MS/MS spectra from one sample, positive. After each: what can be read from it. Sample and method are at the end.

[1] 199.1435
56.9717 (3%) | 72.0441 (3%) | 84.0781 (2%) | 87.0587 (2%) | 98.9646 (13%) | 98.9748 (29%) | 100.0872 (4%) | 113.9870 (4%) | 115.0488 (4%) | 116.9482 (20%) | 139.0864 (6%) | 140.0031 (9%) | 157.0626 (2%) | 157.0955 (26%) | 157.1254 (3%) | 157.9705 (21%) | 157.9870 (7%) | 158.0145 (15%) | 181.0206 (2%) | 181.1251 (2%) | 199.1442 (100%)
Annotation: Neutral losses: C3H6 to 157.0955. Low-mass fragments fit 72.0441 C3H6NO+. RT 3.8 min.

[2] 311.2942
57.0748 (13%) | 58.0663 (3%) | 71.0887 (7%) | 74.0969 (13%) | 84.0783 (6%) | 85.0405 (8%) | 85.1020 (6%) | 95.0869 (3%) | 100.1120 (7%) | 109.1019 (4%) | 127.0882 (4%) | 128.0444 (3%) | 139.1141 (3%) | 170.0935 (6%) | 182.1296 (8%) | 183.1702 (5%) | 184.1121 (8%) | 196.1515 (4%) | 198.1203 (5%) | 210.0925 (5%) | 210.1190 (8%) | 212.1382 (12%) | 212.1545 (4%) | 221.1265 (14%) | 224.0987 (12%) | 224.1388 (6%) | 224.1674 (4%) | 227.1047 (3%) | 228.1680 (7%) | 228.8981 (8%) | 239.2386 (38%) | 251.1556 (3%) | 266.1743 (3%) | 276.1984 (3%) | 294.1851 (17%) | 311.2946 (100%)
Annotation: Best ion formula, uncertain: C20H39O2+. RT 3.9 min.

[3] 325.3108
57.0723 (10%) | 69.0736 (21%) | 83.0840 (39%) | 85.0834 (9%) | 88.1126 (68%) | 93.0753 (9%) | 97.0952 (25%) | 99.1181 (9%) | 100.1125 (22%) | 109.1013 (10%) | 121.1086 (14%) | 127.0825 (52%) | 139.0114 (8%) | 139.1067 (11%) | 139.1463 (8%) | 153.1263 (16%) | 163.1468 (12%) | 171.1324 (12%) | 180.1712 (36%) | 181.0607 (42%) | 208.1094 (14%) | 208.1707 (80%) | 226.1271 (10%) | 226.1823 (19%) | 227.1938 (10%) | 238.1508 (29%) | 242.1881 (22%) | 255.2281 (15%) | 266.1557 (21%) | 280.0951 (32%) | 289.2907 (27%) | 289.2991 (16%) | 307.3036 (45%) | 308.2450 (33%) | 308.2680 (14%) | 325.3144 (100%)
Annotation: Best ion formula, uncertain: C21H41O2+. This scan alone may not settle the call. RT 4.0 min.

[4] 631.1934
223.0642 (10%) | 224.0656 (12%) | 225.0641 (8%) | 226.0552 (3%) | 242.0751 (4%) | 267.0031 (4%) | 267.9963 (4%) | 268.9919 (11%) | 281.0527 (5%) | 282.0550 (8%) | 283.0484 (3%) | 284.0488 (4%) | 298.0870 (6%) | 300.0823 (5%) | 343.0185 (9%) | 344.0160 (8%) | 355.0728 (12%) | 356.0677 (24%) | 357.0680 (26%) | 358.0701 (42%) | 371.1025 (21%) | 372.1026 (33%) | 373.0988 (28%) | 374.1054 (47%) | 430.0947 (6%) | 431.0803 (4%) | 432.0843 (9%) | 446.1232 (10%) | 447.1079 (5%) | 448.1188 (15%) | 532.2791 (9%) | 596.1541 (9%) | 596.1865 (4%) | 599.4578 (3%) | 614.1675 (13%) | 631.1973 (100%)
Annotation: Neutral losses: NH3 to 614.1675, H2O + NH3 to 596.1541. Tentative formulas, best first: C21H35N4O18+ (92% of fragment height). RT 3.9 min.

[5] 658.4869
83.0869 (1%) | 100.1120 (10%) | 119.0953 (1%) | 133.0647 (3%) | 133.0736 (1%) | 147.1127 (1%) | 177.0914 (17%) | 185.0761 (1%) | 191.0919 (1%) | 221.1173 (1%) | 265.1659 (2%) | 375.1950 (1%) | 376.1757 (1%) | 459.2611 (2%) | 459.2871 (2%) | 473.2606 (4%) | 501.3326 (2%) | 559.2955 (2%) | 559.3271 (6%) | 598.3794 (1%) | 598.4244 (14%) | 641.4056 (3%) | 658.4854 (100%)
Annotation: Low-mass fragments fit 147.1127 C6H15N2O2+, 100.1120 C6H14N+. RT 3.7 min.

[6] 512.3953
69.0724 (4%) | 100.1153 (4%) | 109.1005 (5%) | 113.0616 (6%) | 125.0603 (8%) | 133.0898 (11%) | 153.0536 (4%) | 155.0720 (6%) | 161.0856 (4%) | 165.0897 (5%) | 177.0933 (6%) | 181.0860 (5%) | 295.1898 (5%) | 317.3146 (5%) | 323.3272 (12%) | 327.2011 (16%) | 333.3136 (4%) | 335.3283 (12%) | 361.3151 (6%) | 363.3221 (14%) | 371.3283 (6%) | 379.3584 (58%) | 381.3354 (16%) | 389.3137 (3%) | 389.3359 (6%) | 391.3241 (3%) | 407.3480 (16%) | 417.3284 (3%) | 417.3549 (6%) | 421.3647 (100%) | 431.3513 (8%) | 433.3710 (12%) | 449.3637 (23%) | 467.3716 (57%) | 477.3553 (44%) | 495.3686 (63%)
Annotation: Neutral losses: NH3 to 495.3686, CH3NO to 467.3716. Low-mass fragments fit 125.0603 C7H9O2+. RT 3.8 min.

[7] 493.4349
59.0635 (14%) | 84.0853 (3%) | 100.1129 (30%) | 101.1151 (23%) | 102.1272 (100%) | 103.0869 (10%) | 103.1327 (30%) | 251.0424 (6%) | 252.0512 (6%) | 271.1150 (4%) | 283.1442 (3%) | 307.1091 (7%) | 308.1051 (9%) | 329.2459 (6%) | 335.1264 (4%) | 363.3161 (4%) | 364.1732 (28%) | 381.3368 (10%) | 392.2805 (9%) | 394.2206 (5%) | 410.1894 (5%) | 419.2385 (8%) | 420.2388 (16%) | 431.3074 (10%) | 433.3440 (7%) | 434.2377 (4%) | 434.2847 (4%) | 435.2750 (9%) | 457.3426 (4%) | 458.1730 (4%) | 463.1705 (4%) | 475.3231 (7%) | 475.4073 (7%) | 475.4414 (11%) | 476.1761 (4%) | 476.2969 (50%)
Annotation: Low-mass fragments fit 103.0869 C4H11N2O+, 102.1272 C6H16N+, 100.1129 C6H14N+. RT 4.0 min.

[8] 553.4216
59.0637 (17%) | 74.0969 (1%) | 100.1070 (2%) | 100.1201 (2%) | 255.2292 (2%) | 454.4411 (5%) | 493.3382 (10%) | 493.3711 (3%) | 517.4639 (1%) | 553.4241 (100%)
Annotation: Best ion formula, uncertain: C31H57N2O6+. Another ion of the same compound would help confirm this. RT 3.8 min.

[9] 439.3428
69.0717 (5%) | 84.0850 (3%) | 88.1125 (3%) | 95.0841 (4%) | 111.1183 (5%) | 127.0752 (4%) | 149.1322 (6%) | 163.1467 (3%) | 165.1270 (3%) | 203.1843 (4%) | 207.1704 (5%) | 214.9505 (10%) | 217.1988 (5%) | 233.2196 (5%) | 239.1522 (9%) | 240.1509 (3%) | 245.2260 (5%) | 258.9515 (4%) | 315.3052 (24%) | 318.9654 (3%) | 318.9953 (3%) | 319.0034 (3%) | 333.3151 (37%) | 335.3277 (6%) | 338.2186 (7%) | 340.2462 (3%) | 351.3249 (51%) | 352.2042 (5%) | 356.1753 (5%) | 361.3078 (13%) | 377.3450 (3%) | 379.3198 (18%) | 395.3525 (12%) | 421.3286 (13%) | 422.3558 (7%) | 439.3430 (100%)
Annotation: Ion C26H47O5+, likely [M+H]+ of C26H46O5; structure open. This scan alone may not settle the call. RT 4.0 min.
Annotated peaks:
- m/z 127.0752 C7H11O2+
- m/z 149.1322 C11H17+
- m/z 165.1270 C11H17O+
- m/z 245.2260 C18H29+
- m/z 315.3052 C23H39+
- m/z 333.3151 C23H41O+
- m/z 351.3249 C23H43O2+ (C3H4O3 lost)
- m/z 379.3198 C24H43O3+ (C2H4O2 lost)
- m/z 395.3525 C25H47O3+ (CO2 lost)
- m/z 439.3430 C26H47O5+ precursor
Chance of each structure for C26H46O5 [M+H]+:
- CCCCCCCCCCCCCCCCCC=C1CC(CO)(COC(C)=O)OC1=O: 0.37
- other: 0.63

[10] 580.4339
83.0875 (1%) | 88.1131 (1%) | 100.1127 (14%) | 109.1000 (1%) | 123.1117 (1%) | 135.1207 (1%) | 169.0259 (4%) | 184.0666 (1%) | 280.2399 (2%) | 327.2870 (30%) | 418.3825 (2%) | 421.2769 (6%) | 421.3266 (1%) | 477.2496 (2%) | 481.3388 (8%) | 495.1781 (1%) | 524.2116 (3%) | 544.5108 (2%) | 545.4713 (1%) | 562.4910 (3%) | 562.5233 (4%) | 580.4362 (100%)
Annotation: Best ion formula, uncertain: C30H63NO7P+. This scan alone may not settle the call. RT 3.7 min.

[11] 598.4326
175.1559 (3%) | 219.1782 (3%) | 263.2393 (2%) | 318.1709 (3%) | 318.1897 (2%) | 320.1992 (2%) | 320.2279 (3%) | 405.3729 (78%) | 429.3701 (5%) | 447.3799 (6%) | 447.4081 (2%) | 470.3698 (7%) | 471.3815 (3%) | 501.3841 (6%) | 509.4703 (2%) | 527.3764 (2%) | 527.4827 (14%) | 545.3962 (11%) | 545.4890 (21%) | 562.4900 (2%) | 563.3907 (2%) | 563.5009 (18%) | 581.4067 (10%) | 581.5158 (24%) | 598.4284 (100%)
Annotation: Ion C33H60NO8+, likely [M+NH4]+ of C33H56O8; structure open. This scan alone may not settle the call. RT 3.9 min.
Annotated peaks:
- m/z 405.3729 C27H49O2+
- m/z 429.3701 C29H49O2+
- m/z 471.3815 C31H51O3+
- m/z 581.4067 C33H57O8+ (NH3 lost)
- m/z 598.4284 C33H60NO8+ precursor
Chance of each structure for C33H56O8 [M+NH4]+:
- CCCCCCCCCCCCCCCCCCCCCc1cc(O)cc(OC2OC(C(=O)O)C(O)C(O)C2O)c1 (in silico): 0.17
- other: 0.83

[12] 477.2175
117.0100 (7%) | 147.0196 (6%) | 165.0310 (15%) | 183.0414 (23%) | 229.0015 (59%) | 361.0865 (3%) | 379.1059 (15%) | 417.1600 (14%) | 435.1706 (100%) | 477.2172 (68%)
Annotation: Best ion formula, uncertain: C22H39O7P2+. Likely class: Benzene and substituted derivatives. RT 3.9 min.
Annotated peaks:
- m/z 147.0196 C5H8O3P+
- m/z 165.0310 C5H10O4P+
- m/z 229.0015 C5H11O6P2+
- m/z 379.1059 C15H25O7P2+ (C7H14 lost)
- m/z 417.1600 C19H31O6P2+ (C3H8O lost)
- m/z 435.1706 C19H33O7P2+ (C3H6 lost)
- m/z 477.2172 C22H39O7P2+ precursor

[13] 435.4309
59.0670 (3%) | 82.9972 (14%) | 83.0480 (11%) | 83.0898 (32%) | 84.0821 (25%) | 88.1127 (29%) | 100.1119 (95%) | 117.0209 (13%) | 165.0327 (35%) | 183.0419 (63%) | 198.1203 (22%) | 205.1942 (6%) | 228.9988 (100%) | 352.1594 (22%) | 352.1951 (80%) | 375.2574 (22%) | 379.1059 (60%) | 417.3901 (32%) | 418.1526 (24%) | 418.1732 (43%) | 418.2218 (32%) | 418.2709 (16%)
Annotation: Best ion formula, uncertain: C28H55N2O+. This scan alone may not settle the call. RT 3.9 min.

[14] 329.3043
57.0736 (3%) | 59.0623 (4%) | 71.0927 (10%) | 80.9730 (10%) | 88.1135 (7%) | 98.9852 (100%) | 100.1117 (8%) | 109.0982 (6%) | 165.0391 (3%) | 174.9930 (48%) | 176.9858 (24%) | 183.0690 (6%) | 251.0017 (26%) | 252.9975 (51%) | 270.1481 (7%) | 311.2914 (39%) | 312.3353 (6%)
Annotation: Ion C20H41O3+, likely [M+H]+ of C20H40O3; structure open. Much of the strong signal is not assigned to this ion. RT 3.8 min.

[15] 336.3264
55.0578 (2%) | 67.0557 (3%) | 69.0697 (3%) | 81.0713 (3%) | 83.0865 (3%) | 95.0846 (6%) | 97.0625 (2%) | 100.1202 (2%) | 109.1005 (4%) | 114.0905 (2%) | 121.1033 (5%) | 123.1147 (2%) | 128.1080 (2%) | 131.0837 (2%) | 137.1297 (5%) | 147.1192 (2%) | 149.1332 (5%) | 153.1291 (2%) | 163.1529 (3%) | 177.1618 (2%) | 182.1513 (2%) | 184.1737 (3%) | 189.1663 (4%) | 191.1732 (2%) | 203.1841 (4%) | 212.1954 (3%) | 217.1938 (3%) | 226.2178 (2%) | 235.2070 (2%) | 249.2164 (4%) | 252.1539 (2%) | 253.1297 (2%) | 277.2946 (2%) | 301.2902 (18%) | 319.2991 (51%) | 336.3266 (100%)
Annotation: Best ion formula, uncertain: C22H42NO+. This scan alone may not settle the call. RT 3.8 min.
Annotated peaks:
- m/z 69.0697 C5H9+
- m/z 83.0865 C6H11+
- m/z 95.0846 C7H11+
- m/z 109.1005 C8H13+
- m/z 149.1332 C11H17+
- m/z 301.2902 C22H37+ (H2O + NH3 lost)
- m/z 319.2991 C22H39O+ (NH3 lost)
- m/z 336.3266 C22H42NO+ precursor

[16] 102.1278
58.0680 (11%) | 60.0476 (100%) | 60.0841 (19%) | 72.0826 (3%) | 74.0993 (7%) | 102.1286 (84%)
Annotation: Best ion formula, uncertain: C6H16N+. RT 3.8 min.

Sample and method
This injection: method: reversed-phase LC-MS, positive mode, QTOF; run type: pooled QC
Project: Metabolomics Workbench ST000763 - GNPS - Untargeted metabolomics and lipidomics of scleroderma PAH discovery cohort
